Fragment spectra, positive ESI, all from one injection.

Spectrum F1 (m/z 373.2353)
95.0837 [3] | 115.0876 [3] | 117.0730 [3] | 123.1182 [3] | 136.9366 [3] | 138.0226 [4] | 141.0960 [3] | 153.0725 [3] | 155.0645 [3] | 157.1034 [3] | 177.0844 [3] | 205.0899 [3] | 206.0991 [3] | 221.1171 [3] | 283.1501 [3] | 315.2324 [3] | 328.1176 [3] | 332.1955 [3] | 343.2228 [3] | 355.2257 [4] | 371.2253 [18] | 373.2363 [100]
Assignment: Tentative composition C21H34NaO4+. Eluted at 7.5 min.

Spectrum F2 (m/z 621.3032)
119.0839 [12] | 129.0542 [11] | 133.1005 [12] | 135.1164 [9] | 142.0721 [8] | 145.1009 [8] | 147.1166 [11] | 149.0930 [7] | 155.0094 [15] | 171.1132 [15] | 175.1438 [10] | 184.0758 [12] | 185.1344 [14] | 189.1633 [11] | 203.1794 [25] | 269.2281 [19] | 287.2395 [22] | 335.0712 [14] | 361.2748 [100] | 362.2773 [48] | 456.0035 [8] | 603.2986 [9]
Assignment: Probably LPI 20:4, C29H49O12P, as [M+H]+. A better scan would help confirm this. Estimated probability 0.82. Eluted at 7.5 min.
Peaks: 129.0542 C6H9O3+; 133.1005 C10H13+; 135.1164 C10H15+; 145.1009 C11H13+; 147.1166 C11H15+; 155.0094 C3H8O5P+; 189.1633 C14H21+; 203.1794 C15H23+; 361.2748 C23H37O3+

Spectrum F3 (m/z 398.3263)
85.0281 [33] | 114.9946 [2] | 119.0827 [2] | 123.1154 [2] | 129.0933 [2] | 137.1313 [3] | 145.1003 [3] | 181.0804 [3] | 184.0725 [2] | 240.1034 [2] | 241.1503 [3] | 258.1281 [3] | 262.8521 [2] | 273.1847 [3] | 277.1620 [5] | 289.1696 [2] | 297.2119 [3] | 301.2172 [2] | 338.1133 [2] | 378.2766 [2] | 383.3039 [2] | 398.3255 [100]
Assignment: Tentative composition C23H44NO4+. Likely class: Fatty Acyls. Estimated probability 0.80. Eluted at 7.6 min.
Peaks: 85.0281 C4H5O2+; 145.1003 C11H13+; 398.3255 precursor

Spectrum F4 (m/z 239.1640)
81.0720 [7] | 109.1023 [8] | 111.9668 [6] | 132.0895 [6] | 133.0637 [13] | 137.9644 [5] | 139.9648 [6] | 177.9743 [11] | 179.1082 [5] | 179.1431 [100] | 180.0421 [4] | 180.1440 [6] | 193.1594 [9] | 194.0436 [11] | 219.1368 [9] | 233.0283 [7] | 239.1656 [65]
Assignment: Tentative composition C14H23O3+. Estimated probability 0.79. Eluted at 7.7 min.
Possible structures for C14H22O3 [M+H]+ (probability): COC1=C2CCCCC2(C)CCC1OC(C)=O 0.19; something else 0.81
Peaks: 179.1431 C12H19O+ (loss of C2H4O2); 193.1594 C13H21O+ (loss of CH2O2); 239.1656 precursor

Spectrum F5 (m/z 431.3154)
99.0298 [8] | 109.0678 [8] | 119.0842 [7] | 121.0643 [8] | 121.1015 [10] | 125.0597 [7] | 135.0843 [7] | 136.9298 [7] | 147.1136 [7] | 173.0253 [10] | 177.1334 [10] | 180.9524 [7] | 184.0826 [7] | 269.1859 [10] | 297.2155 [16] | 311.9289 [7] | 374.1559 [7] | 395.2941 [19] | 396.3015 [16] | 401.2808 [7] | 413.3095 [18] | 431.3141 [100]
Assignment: The ion is C27H43O4+. Eluted at 7.8 min.

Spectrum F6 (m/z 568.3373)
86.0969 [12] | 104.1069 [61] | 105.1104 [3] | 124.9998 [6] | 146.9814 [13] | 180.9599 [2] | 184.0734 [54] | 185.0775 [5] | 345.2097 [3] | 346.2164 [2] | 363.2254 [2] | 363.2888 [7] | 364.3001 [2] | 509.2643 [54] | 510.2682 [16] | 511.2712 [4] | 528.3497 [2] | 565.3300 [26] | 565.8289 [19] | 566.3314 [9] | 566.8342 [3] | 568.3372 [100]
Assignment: Ion C28H52NNaO7P+, likely [M+Na]+ of C28H52NO7P; structure open. Estimated probability 0.90. Eluted at 7.9 min.
Peaks: 86.0969 C5H12N+; 104.1069 C5H14NO+; 146.9814 C2H5NaO4P+; 363.2888 C23H39O3+; 509.2643 C25H43NaO7P+ (loss of C3H9N); 568.3372 precursor

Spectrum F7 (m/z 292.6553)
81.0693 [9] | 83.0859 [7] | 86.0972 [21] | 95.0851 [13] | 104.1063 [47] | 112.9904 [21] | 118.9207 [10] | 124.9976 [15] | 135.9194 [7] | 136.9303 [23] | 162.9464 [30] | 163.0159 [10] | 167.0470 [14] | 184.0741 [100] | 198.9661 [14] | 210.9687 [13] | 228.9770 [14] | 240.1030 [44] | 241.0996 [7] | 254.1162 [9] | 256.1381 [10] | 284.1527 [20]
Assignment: Low-mass fragments fit 83.0859 C6H11+, 81.0693 C6H9+. Eluted at 7.9 min.

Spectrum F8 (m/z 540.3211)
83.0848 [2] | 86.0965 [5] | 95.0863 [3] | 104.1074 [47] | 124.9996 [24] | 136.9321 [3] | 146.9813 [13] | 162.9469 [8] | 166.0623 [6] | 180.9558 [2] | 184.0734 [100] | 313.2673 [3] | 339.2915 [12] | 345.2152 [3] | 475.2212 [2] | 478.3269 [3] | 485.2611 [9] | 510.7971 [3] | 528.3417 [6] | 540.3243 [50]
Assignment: Low-mass fragments fit 104.1074 C5H14NO+, 86.0965 C5H12N+. Eluted at 7.9 min.

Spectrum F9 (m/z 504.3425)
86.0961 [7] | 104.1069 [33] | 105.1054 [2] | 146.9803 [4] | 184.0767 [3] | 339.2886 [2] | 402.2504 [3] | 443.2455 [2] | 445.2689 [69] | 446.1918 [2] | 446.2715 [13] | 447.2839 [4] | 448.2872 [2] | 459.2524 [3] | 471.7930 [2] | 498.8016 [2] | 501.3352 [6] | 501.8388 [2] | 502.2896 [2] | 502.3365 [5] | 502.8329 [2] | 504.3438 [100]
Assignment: A weak lead: LPC O-16:0, C24H52NO6P, [M+Na]+. Estimated probability 0.64. Eluted at 8.0 min.
Peaks: 86.0961 C5H12N+; 104.1069 C5H14NO+; 445.2689 C21H43NaO6P+ (loss of C3H9N); 447.2839 C21H45NaO6P+ (loss of C3H7N); 504.3438 precursor

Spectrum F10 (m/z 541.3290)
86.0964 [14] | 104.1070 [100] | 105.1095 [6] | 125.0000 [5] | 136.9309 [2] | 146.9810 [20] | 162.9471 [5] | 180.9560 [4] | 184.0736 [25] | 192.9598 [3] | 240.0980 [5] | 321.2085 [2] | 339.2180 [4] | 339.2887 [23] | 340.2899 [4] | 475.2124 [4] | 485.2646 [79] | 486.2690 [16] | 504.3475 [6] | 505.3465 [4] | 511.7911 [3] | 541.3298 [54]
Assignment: Low-mass fragments fit 104.1070 C5H14NO+, 86.0964 C5H12N+. Eluted at 8.0 min.

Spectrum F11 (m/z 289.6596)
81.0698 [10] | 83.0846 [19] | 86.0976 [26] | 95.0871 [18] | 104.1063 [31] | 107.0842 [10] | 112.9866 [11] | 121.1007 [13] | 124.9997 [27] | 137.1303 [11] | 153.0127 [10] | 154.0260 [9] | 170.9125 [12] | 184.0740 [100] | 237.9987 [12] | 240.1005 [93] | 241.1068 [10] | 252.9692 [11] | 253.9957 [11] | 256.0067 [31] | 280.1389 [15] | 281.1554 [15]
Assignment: Low-mass fragments fit 81.0698 C6H9+. Eluted at 8.1 min.

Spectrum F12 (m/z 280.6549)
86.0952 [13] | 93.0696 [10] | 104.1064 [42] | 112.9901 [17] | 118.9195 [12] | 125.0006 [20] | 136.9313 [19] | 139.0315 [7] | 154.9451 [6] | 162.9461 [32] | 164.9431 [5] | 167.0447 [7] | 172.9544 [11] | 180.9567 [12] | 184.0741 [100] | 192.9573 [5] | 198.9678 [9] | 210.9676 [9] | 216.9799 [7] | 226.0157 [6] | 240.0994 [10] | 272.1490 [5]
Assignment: Reads as inorganic or metal-containing ion. Estimated probability 0.80. Eluted at 8.1 min.

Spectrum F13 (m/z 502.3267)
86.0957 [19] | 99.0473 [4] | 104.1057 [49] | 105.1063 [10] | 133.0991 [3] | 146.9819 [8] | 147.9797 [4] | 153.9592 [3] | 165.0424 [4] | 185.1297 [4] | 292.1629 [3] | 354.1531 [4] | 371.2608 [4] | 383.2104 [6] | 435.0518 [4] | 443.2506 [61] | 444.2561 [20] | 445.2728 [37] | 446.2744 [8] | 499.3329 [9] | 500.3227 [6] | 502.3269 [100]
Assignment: The ion is C24H50NNaO6P+. Eluted at 8.1 min.

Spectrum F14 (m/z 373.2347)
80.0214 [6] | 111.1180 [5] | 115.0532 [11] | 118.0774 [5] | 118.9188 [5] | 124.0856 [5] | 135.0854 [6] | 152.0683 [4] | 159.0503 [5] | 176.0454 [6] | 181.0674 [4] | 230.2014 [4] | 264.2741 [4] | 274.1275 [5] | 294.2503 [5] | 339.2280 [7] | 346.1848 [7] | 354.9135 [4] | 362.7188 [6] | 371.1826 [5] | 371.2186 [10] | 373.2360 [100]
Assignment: Tentative composition C21H34NaO4+. A better scan would help confirm this. Eluted at 8.1 min.

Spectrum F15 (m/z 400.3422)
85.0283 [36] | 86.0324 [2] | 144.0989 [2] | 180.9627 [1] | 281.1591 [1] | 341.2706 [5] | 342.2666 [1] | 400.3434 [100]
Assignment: The ion is C23H46NO4+. A better scan would help confirm this. Estimated probability 0.97. Eluted at 8.1 min.
Peaks: 85.0283 C4H5O2+; 400.3434 precursor

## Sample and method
Organism or sample type: Homo sapiens
MS platform: maXis 4G
Preparation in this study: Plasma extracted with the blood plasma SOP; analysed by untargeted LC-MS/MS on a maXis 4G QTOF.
Clinical group: healthy
Material: blood plasma
Data set: Nobel twin study blood plasma
Keywords: blood, serum, twins, NAFLD, Cirrhosis
